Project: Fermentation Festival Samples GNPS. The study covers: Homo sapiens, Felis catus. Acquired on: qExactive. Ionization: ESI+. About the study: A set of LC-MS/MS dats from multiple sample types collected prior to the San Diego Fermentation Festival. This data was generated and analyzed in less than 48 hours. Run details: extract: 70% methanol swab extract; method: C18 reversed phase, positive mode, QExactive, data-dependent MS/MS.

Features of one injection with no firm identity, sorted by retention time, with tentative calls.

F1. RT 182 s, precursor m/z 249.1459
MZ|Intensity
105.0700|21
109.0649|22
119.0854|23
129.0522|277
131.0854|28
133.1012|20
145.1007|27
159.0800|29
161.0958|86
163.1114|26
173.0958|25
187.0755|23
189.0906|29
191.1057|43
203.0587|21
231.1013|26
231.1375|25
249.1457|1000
Low-mass fragments fit 109.0649 C7H9O+. Formula: undetermined. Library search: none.

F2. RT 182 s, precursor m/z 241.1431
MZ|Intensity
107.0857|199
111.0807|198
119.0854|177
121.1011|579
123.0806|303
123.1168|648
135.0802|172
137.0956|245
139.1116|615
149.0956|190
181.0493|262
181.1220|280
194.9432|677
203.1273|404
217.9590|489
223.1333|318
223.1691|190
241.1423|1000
Low-mass fragments fit 149.0956 C10H13O+, 139.1116 C9H15O+, 137.0956 C9H13O+, 135.0802 C9H11O+, 123.1168 C9H15+, 123.0806 C8H11O+, 119.0854 C9H11+, 111.0807 C7H11O+, 107.0857 C8H11+. Formula: undetermined. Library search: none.

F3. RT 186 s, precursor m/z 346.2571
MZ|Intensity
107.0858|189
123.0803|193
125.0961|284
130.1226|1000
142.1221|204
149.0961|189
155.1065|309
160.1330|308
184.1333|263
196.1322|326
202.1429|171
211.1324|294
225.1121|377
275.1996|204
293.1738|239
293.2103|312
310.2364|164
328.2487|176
Low-mass fragments fit 160.1330 C8H18NO2+, 155.1065 C9H15O2+, 130.1226 C7H16NO+, 125.0961 C8H13O+, 123.0803 C8H11O+, 107.0858 C8H11+. Formula: undetermined. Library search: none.

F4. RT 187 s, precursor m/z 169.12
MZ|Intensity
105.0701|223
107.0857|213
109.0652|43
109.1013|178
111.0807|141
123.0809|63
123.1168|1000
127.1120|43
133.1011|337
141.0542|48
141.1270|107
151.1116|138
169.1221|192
Low-mass fragments fit 141.1270 C9H17O+, 123.0809 C8H11O+, 111.0807 C7H11O+. Formula: undetermined. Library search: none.

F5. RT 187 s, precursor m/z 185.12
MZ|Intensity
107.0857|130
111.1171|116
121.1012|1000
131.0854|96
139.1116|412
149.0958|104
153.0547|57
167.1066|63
Low-mass fragments fit 131.0854 C10H11+. Formula: undetermined. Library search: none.

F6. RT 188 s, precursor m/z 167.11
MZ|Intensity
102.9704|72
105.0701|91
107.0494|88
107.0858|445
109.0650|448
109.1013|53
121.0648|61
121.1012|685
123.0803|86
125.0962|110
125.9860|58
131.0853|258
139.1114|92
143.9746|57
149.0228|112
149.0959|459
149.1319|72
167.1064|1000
Formula: undetermined. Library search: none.

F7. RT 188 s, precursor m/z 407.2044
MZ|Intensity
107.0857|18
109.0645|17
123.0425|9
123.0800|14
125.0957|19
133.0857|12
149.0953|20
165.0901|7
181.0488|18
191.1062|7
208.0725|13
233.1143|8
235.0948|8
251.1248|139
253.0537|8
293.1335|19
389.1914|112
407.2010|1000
Low-mass fragments fit 133.0857 C6H13O3+, 125.0957 C8H13O+, 123.0800 C8H11O+, 109.0645 C7H9O+, 107.0857 C8H11+. Formula: undetermined. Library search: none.

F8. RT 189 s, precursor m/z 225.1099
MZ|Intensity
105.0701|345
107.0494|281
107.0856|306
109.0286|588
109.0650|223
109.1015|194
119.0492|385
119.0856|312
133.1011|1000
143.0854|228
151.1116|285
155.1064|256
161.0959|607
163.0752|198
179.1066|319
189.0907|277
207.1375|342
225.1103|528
Low-mass fragments fit 155.1064 C9H15O2+, 109.1015 C8H13+. Formula: undetermined. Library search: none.

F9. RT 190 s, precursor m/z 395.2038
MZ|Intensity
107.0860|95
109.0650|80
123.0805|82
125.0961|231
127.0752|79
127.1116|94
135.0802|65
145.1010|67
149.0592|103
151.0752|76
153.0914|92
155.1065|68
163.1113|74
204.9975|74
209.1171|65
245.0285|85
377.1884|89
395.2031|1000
Low-mass fragments fit 163.1113 C11H15O+, 155.1065 C9H15O2+, 153.0914 C9H13O2+, 145.1010 C11H13+, 135.0802 C9H11O+, 127.1116 C8H15O+, 127.0752 C7H11O2+, 125.0961 C8H13O+, 123.0805 C8H11O+, 109.0650 C7H9O+, 107.0860 C8H11+. Formula: undetermined. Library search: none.

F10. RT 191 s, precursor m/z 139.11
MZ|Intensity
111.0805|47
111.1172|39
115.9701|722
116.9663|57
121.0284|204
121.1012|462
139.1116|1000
Low-mass fragments fit 111.0805 C7H11O+. Formula: undetermined. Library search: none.

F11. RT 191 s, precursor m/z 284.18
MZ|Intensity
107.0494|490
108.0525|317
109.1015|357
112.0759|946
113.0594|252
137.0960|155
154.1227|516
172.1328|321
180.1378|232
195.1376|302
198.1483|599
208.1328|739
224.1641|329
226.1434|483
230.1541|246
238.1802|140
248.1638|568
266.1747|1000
Low-mass fragments fit 154.1227 C9H16NO+, 137.0960 C9H13O+, 112.0759 C6H10NO+, 109.1015 C8H13+, 107.0494 C7H7O+. Formula: undetermined. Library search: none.

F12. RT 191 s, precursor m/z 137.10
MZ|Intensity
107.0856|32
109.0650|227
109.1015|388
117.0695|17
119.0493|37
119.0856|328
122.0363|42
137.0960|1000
Formula: undetermined. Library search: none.

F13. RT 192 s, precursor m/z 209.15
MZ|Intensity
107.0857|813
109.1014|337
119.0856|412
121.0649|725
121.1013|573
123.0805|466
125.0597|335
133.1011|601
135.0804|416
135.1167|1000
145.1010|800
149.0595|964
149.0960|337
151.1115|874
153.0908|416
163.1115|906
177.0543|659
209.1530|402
Formula: undetermined. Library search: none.

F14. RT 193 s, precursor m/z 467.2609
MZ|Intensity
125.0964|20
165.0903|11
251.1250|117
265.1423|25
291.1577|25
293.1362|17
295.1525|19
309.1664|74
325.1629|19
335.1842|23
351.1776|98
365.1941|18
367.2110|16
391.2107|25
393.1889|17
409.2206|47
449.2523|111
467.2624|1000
Low-mass fragments fit 125.0964 C8H13O+. Formula: undetermined. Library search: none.

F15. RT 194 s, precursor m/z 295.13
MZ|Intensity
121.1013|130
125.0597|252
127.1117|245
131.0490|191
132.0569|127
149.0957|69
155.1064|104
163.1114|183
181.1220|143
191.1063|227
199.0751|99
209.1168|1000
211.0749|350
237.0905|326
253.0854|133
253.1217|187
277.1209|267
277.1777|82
Low-mass fragments fit 163.1114 C11H15O+, 155.1064 C9H15O2+, 149.0957 C10H13O+, 127.1117 C8H15O+, 125.0597 C7H9O2+. Formula: undetermined. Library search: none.
